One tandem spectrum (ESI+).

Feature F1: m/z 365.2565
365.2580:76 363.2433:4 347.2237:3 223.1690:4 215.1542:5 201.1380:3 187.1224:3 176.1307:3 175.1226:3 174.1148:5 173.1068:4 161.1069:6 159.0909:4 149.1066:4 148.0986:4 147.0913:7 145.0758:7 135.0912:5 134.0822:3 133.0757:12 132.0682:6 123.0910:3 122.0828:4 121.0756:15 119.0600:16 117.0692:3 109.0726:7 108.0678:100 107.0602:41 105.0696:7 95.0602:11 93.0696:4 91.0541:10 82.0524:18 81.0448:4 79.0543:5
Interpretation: C24H33N2O+; most likely C24H32N2O as [M+H]+. No structure assigned. Confidence 0.77. Eluted at 461 s.
Annotated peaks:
- 79.0543 C6H7+
- 81.0448 C4H5N2+
- 91.0541 C7H7+
- 95.0602 C5H7N2+
- 105.0696 C8H9+
- 107.0602 C6H7N2+
- 119.0600 C7H7N2+
- 365.2580 precursor
Ranked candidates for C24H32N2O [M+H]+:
- 9% CC1C=C2CC(O)CCC2(C)C2CCC3(C)C(c4ccncn4)=CCC3C12
- 5% CC12CCC(O)CC1=CCC1C2CCC2(C)C(c3cncc(N)c3)=CCC12
- 86% none of these

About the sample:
Source: Spongionella (sponge)
Sample: extract: dichloromethane-methanol (1:1); material: frozen sponge tissue; method: C18 reversed phase, positive ESI, Bruker ImpactII Qq-TOF; setting: Solomon Islands
Dataset: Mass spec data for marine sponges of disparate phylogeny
